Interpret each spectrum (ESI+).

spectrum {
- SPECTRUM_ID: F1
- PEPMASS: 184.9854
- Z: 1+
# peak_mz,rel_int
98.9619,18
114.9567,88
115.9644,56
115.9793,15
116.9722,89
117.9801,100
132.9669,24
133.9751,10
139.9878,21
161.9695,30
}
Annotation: Likely inorganic or metal-containing ion. Observed at 39 s.

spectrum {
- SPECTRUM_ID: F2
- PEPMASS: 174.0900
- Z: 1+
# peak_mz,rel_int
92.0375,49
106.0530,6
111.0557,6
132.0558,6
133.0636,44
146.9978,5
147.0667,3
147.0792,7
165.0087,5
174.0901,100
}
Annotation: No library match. No confident formula. Precursor loses HCN to 147.0792. Fragments with one fitting formula: 132.0558 C7H6N3+. Observed at 38 s.

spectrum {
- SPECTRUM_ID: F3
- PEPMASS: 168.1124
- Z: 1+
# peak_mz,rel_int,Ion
83.0610,10,C4H7N2+ loss of C4H7NO
86.0607,25,C4H8NO+ loss of C4H6N2
97.0766,14,C5H9N2+ loss of C3H5NO
109.0765,100,C6H9N2+ loss of C2H5NO
110.0604,15,C6H8NO+ loss of C2H6N2
126.0771,21,
126.1027,25,C6H12N3+ loss of C2H2O
127.0873,16,C6H11N2O+ loss of C2H3N
150.1025,24,C8H12N3+ loss of H2O
168.1125,68,precursor
}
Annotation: Likely formula C8H13N3O ([M+H]+, ion C8H14N3O+). Observed at 40 s.

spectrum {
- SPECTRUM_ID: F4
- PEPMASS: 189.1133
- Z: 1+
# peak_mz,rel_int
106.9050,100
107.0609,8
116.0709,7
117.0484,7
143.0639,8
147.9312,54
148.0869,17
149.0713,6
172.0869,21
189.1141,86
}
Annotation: The ion is C10H13N4+. Possibly formed in the source. Observed at 41 s.

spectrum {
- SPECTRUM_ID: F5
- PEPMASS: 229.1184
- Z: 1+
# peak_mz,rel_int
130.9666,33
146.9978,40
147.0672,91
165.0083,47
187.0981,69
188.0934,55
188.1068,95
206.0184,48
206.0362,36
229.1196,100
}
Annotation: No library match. No confident formula. Fragments with one fitting formula: 147.0672 C7H7N4+. Observed at 39 s.

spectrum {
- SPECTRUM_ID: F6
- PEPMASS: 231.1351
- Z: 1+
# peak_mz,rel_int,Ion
148.0870,30,C8H10N3+ loss of C3H5N3
148.9965,24,
149.0821,42,C7H9N4+ loss of C4H6N2
165.0085,25,
167.0063,24,
189.1139,28,C10H13N4+ loss of CH2N2
190.0403,28,
190.1087,51,C9H12N5+ loss of C2H3N
191.1168,30,C9H13N5+•
231.1363,100,precursor
}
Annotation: Best ion formula, uncertain: C11H15N6+. Observed at 38 s.

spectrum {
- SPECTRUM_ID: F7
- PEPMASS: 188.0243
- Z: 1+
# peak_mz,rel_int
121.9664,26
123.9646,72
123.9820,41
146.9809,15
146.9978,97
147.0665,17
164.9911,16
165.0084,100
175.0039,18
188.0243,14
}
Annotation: Probably not a sample metabolite as such: iron adduct ion, FeC5H12N2O2+. Observed at 30 s.

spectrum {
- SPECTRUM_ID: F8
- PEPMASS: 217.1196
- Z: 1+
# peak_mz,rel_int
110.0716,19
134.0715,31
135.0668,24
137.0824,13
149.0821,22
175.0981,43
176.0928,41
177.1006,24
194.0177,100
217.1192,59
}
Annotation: Best ion formula, uncertain: C10H13N6+. The call may need more than this one scan. Observed at 37 s.

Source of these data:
Mass spectrometer: Q Exactive
Sample metadata: run type: blank
Data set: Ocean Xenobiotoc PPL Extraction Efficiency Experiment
